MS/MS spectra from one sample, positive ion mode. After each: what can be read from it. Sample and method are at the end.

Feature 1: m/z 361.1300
329.1010 , 29 [C18H17O6+ (CH4O lost)] | 309.2100 , 29 | 291.1992 , 36 | 179.0700 , 36 [C10H11O3+] | 167.0701 , 100 [C9H11O3+] | 153.0909 , 29 [C9H13O2+] | 125.0960 , 58 | 125.0598 , 29 [C7H9O2+] | 123.0804 , 34 | 109.0648 , 33 [C7H9O+] | 107.0854 , 40 [C8H11+] | 99.0439 , 67 [C5H7O2+] | 97.0648 , 34 [C6H9O+] | 95.0853 , 29 [C7H11+] | 93.0698 , 32 [C7H9+] | 81.0699 , 33 [C6H9+] | 74.0602 , 37 | 59.0496 , 28 [C3H7O+]
Assignment: Ion formula probably C19H21O7+. Retention 3.1 min.

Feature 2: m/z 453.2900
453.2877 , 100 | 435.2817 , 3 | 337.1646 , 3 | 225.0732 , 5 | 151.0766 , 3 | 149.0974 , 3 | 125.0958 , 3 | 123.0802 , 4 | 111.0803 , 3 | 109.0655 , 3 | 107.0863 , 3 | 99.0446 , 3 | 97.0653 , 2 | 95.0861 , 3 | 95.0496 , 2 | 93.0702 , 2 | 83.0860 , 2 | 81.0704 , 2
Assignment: Tentative formulas, best first: C23H41N4O3S+, score 0.16. Losses from the precursor: H2O to 435.2817. By mass alone: 109.0655 C7H9O+, 107.0863 C8H11+, 95.0861 C7H11+, 93.0702 C7H9+, 83.0860 C6H11+, 81.0704 C6H9+. Retention 3.1 min.

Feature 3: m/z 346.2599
346.2586 , 19 [precursor] | 311.2259 , 19 | 311.1889 , 36 | 293.2155 , 18 | 255.1122 , 21 | 225.1117 , 35 | 155.1066 , 21 [C9H15O2+] | 125.0961 , 28 | 125.0596 , 18 [C7H9O2+] | 123.0804 , 21 | 107.0855 , 23 [C8H11+] | 99.0439 , 49 [C5H7O2+] | 95.0853 , 23 [C7H11+] | 93.0698 , 23 [C7H9+] | 81.0699 , 20 [C6H9+] | 71.0493 , 17 [C4H7O+] | 60.0448 , 100 | 59.0495 , 21 [C3H7O+]
Assignment: Ion formula probably C18H36NO5+. A better scan would help confirm this. Retention 3.1 min.

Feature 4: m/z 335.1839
335.1816 , 100 [precursor] | 325.1481 , 13 | 135.0822 , 4 | 126.0912 , 8 | 125.0962 , 5 | 125.0596 , 4 [C7H9O2+] | 124.0758 , 5 | 123.0803 , 7 | 111.0805 , 4 [C7H11O+] | 109.0648 , 5 [C7H9O+] | 107.0855 , 5 [C8H11+] | 99.0439 , 7 [C5H7O2+] | 95.0856 , 5 [C7H11+] | 95.0500 , 4 [C6H7O+] | 93.0700 , 4 [C7H9+] | 85.0648 , 4 [C5H9O+] | 83.0855 , 6 [C6H11+] | 55.0546 , 4 [C4H7+]
Assignment: Ion C17H28NaO5+, likely [M+Na]+ of C17H28O5; structure open. A better scan would help confirm this. Retention 3.1 min.

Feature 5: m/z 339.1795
339.1829 , 100 [precursor] | 303.1625 , 35 | 181.0861 , 36 [C10H13O3+] | 165.0908 , 38 [C10H13O2+] | 163.0751 , 47 [C10H11O2+] | 153.0909 , 42 [C9H13O2+] | 141.0911 , 46 [C8H13O2+] | 137.0962 , 35 [C9H13O+] | 135.0803 , 41 | 125.0961 , 41 | 123.0804 , 63 | 111.0804 , 42 [C7H11O+] | 109.0648 , 51 [C7H9O+] | 107.0855 , 38 [C8H11+] | 99.0439 , 56 [C5H7O2+] | 95.0854 , 54 [C7H11+] | 93.0698 , 38 [C7H9+] | 81.0700 , 39 [C6H9+]
Assignment: Ion formula probably C18H27O6+. Retention 3.1 min.

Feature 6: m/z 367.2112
367.2095 , 100 [precursor] | 349.2009 , 13 [C20H29O5+ (H2O lost)] | 183.1012 , 11 [C10H15O3+] | 173.0597 , 15 [C11H9O2+] | 165.0905 , 14 [C10H13O2+] | 149.0960 , 8 | 135.0804 , 10 | 127.0753 , 9 [C7H11O2+] | 125.0962 , 11 | 125.0597 , 8 [C7H9O2+] | 123.0804 , 14 | 109.0648 , 15 [C7H9O+] | 107.0854 , 10 [C8H11+] | 107.0490 , 16 [C7H7O+] | 99.0439 , 38 [C5H7O2+] | 95.0489 , 8 [C6H7O+] | 93.0697 , 10 [C7H9+] | 71.0493 , 11 [C4H7O+]
Assignment: Ion formula probably C20H31O6+. A better scan would help confirm this. Retention 3.2 min.

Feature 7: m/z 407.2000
407.2025 , 100 [precursor] | 389.1934 , 9 [C20H30NaO6+ (H2O lost)] | 373.1919 , 13 | 251.1247 , 23 [C12H20NaO4+] | 231.1220 , 10 | 227.1310 , 10 | 217.1101 , 10 | 213.1151 , 14 | 187.1116 , 9 [C13H15O+] | 175.0987 , 6 | 143.0702 , 8 [C7H11O3+] | 125.0961 , 10 | 123.0805 , 10 | 111.0816 , 7 [C7H11O+] | 109.0647 , 6 [C7H9O+] | 107.0490 , 17 [C7H7O+] | 99.0440 , 9 [C5H7O2+] | 83.0856 , 7 [C6H11+]
Assignment: Ion formula probably C20H32NaO7+. A better scan would help confirm this. Retention 3.2 min.

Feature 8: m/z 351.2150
351.2140 , 100 [precursor] | 333.2102 , 2 | 211.1328 , 2 [C12H19O3+] | 195.1015 , 2 [C11H15O3+] | 183.1019 , 2 [C10H15O3+] | 167.1064 , 1 [C10H15O2+] | 165.0908 , 1 [C10H13O2+] | 153.0909 , 5 [C9H13O2+] | 149.0959 , 2 | 135.0802 , 2 | 125.0960 , 2 | 125.0597 , 1 [C7H9O2+] | 123.0805 , 3 | 109.0647 , 2 [C7H9O+] | 107.0856 , 2 [C8H11+] | 99.0440 , 4 [C5H7O2+] | 95.0854 , 2 [C7H11+] | 93.0697 , 1 [C7H9+]
Assignment: Ion C20H31O5+, likely [M+H]+ of C20H30O5; structure open. Retention 3.3 min.

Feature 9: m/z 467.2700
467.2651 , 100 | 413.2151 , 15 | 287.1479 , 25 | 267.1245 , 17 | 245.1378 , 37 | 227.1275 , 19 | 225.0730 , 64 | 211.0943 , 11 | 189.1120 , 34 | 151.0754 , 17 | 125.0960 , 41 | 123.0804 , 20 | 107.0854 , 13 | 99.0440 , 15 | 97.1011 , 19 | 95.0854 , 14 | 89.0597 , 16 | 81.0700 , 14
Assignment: By mass alone: 107.0854 C8H11+, 97.1011 C7H13+, 95.0854 C7H11+, 89.0597 C4H9O2+, 81.0700 C6H9+. Often a marker: 89.0597 (polyethylene glycol unit); isomers are possible. Retention 3.3 min.

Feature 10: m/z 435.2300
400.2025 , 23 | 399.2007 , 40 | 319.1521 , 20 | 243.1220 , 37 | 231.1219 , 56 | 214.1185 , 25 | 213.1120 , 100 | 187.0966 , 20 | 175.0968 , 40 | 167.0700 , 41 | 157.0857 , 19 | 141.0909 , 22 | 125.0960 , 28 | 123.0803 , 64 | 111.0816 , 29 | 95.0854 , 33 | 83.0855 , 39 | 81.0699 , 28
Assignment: Tentative formulas, best first: C24H36O5P+, score 0.12. By mass alone: 111.0816 C7H11O+, 95.0854 C7H11+, 83.0855 C6H11+, 81.0699 C6H9+. Retention 3.4 min.

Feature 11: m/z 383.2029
383.2029 , 52 [precursor] | 349.2063 , 19 | 209.1170 , 30 [C12H17O3+] | 183.1016 , 29 [C10H15O3+] | 167.1063 , 14 [C10H15O2+] | 165.0909 , 17 [C10H13O2+] | 149.0961 , 17 | 135.0806 , 13 | 127.0755 , 25 [C7H11O2+] | 125.0961 , 14 | 123.0804 , 19 | 109.0647 , 16 [C7H9O+] | 107.0854 , 18 [C8H11+] | 99.0440 , 100 [C5H7O2+] | 95.0854 , 17 [C7H11+] | 93.0699 , 13 [C7H9+] | 81.0700 , 13 [C6H9+] | 71.0493 , 29 [C4H7O+]
Assignment: Ion formula probably C18H32NaO7+. This spectrum alone may not be enough to confirm it. Retention 3.4 min.
Structure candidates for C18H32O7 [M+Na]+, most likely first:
Tributyl citrate, CCCCOC(=O)CC(O)(CC(=O)OCCCC)C(=O)OCCCC: 0.32
tris(2-methylpropyl) 2-hydroxypropane-1,2,3-tricarboxylate, CC(C)COC(=O)CC(O)(CC(=O)OCC(C)C)C(=O)OCC(C)C: 0.05
dibutyl 2-(1-butylperoxyethenyl)-2-hydroxybutanedioate, C=C(OOCCCC)C(O)(CC(=O)OCCCC)C(=O)OCCCC: 0.05
none of these: 0.58

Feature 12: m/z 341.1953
181.0494 , 95 [C9H9O4+] | 155.1064 , 75 [C9H15O2+] | 153.0911 , 71 [C9H13O2+] | 137.0597 , 70 [C8H9O2+] | 135.0805 , 62 | 127.1118 , 78 [C8H15O+] | 125.0960 , 73 | 125.0597 , 62 [C7H9O2+] | 123.0803 , 73 | 111.0804 , 61 [C7H11O+] | 109.0647 , 86 [C7H9O+] | 107.0855 , 71 [C8H11+] | 99.0439 , 100 [C5H7O2+] | 97.0647 , 61 [C6H9O+] | 95.0853 , 77 [C7H11+] | 93.0698 , 61 [C7H9+] | 81.0698 , 66 [C6H9+] | 71.0493 , 65 [C4H7O+]
Assignment: Ion formula C18H29O6+; adduct and structure open. A better scan would help confirm this. Retention 3.4 min.

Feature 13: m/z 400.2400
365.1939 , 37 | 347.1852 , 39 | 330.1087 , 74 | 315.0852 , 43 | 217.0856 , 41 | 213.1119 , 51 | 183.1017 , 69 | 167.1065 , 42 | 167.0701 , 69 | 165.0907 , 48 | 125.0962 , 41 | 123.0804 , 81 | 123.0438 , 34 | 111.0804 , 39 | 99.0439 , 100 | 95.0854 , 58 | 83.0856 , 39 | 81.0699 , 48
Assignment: By mass alone: 95.0854 C7H11+, 83.0856 C6H11+, 81.0699 C6H9+. Retention 3.4 min.

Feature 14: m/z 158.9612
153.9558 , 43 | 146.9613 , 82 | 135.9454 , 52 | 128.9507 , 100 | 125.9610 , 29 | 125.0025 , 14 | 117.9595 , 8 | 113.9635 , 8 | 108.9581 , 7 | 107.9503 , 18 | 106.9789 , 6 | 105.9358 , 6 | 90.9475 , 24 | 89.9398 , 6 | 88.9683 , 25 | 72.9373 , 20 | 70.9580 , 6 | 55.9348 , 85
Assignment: Likely inorganic or metal-containing ion. Retention 3.4 min.

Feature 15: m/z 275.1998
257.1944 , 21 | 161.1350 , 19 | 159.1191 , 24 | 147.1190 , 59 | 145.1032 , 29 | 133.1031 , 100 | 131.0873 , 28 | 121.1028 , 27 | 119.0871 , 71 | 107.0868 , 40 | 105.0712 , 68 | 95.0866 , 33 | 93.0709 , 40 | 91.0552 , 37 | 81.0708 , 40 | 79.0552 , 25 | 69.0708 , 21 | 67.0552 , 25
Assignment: By mass alone: 95.0866 C7H11+, 93.0709 C7H9+, 91.0552 C7H7+, 81.0708 C6H9+, 79.0552 C6H7+, 69.0708 C5H9+, 67.0552 C5H7+. Often a marker: 91.0552 (benzyl or tropylium); isomers are possible. Retention 3.5 min.

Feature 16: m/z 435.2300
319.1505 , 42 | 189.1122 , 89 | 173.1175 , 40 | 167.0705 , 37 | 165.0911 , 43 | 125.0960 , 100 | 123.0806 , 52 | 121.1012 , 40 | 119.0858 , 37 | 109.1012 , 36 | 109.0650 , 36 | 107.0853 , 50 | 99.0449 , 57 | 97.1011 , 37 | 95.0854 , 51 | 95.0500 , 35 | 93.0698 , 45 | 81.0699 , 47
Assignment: Tentative formulas, best first: C23H35N2O4S+, score 0.14. By mass alone: 119.0858 C9H11+, 109.1012 C8H13+, 107.0853 C8H11+, 99.0449 C5H7O2+, 97.1011 C7H13+, 95.0854 C7H11+, 95.0500 C6H7O+, 93.0698 C7H9+, 81.0699 C6H9+. Retention 3.6 min.

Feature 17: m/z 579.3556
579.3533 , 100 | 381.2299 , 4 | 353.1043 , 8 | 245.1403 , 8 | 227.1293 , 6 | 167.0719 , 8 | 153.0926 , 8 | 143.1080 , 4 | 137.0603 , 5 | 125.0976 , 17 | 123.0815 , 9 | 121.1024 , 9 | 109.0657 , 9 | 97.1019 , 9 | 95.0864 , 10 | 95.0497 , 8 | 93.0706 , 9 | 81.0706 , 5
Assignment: By mass alone: 109.0657 C7H9O+, 97.1019 C7H13+, 95.0864 C7H11+, 95.0497 C6H7O+, 93.0706 C7H9+, 81.0706 C6H9+. Retention 3.6 min.

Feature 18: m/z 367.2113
367.2094 , 100 [precursor] | 349.2046 , 6 | 207.1003 , 6 [C12H15O3+] | 133.1013 , 6 [C10H13+] | 125.0958 , 6 | 123.0803 , 8 | 121.1012 , 5 | 119.0869 , 5 | 109.1012 , 5 [C8H13+] | 107.0854 , 8 [C8H11+] | 101.0595 , 5 [C5H9O2+] | 99.0802 , 5 [C6H11O+] | 99.0440 , 8 [C5H7O2+] | 95.0853 , 10 [C7H11+] | 95.0493 , 6 [C6H7O+] | 93.0698 , 8 [C7H9+] | 81.0699 , 7 [C6H9+] | 67.0545 , 6 [C5H7+]
Assignment: Ion formula probably C20H31O6+. Retention 3.6 min.

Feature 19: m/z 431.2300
413.2158 , 39 [C21H33O8+ (H2O lost)] | 245.1376 , 46 [C12H21O5+] | 243.1217 , 35 [C12H19O5+] | 227.1274 , 100 [C12H19O4+] | 209.1171 , 31 [C12H17O3+] | 189.1122 , 56 [C9H17O4+] | 187.0963 , 28 [C9H15O4+] | 153.0908 , 26 [C9H13O2+] | 151.0753 , 26 [C9H11O2+] | 143.1066 , 39 [C8H15O2+] | 141.0909 , 27 [C8H13O2+] | 125.0960 , 92 | 123.0803 , 89 | 107.0854 , 42 [C8H11+] | 99.0439 , 31 [C5H7O2+] | 97.1010 , 47 [C7H13+] | 95.0853 , 36 [C7H11+] | 81.0699 , 43 [C6H9+]
Assignment: Ion formula probably C21H35O9+. Retention 3.7 min.

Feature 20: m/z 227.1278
227.1275 , 91 [precursor] | 189.1119 , 24 [C9H17O4+ (C3H2 lost)] | 186.9563 , 38 | 181.9506 , 60 | 167.0702 , 24 [C9H11O3+ (C3H8O lost)] | 163.9401 , 100 | 151.1116 , 18 [C10H15O+ (C2H4O3 lost)] | 146.9613 , 28 | 128.9507 , 36 | 125.0961 , 55 | 109.1011 , 44 [C8H13+] | 107.0854 , 22 [C8H11+] | 105.9346 , 19 | 99.0440 , 19 [C5H7O2+] | 97.1011 , 43 [C7H13+] | 83.0856 , 23 [C6H11+] | 67.0545 , 23 [C5H7+] | 55.0547 , 19 [C4H7+]
Assignment: Ion formula C12H19O4+; adduct and structure open. A better scan would help confirm this. Retention 3.7 min.

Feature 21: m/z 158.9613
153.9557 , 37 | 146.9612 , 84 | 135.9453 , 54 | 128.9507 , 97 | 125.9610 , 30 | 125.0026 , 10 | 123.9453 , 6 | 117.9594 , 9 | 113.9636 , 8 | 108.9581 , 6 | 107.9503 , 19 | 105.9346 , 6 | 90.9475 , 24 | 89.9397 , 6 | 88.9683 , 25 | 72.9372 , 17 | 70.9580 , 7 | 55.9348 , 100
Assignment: Likely inorganic or metal-containing ion. Retention 3.7 min.

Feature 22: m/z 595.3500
595.3474 , 100 [precursor] | 479.2693 , 21 [C32H35N2O2+] | 379.2144 , 16 | 267.1600 , 10 | 191.0719 , 9 | 181.0517 , 21 | 167.0723 , 39 | 163.0760 , 10 [C10H11O2+] | 135.0816 , 10 | 127.0763 , 10 [C7H11O2+] | 125.0973 , 26 | 125.0604 , 15 [C7H9O2+] | 109.0657 , 19 [C7H9O+] | 107.0860 , 14 [C8H11+] | 99.0449 , 18 [C5H7O2+] | 95.0860 , 10 [C7H11+] | 93.0705 , 9 [C7H9+] | 81.0703 , 10 [C6H9+]
Assignment: Ion formula probably C33H47N4O6+. This ion alone may not settle the call. Retention 3.7 min.

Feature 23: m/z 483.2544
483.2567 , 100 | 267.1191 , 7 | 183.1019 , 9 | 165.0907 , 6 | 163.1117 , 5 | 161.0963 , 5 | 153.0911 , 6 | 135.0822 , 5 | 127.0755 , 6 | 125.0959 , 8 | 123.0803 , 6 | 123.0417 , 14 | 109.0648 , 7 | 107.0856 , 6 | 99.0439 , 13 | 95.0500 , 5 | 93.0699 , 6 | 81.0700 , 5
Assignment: By mass alone: 107.0856 C8H11+, 95.0500 C6H7O+, 93.0699 C7H9+, 81.0700 C6H9+. Retention 3.8 min.

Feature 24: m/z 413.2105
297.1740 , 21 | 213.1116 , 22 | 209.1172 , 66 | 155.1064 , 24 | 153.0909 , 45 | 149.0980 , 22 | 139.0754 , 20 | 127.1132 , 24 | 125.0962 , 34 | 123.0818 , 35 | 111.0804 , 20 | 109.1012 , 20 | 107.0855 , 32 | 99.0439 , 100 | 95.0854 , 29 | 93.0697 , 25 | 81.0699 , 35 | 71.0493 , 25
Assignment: By mass alone: 109.1012 C8H13+, 107.0855 C8H11+, 95.0854 C7H11+, 93.0697 C7H9+, 81.0699 C6H9+. Retention 3.8 min.

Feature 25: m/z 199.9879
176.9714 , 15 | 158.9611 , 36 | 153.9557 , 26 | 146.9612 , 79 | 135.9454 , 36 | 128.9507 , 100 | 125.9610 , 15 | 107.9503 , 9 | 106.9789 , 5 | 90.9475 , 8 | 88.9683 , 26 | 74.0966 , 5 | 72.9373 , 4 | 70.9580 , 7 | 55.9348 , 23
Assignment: Likely inorganic or metal-containing ion. Retention 3.8 min.

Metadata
Organism: Homo sapiens
Instrument: Q Exactive
Preparation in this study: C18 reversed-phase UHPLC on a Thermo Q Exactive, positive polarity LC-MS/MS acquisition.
Method: C18 RP-UHPLC, positive mode, Q Exactive
Material: feces
Study: ONR HumanStudy
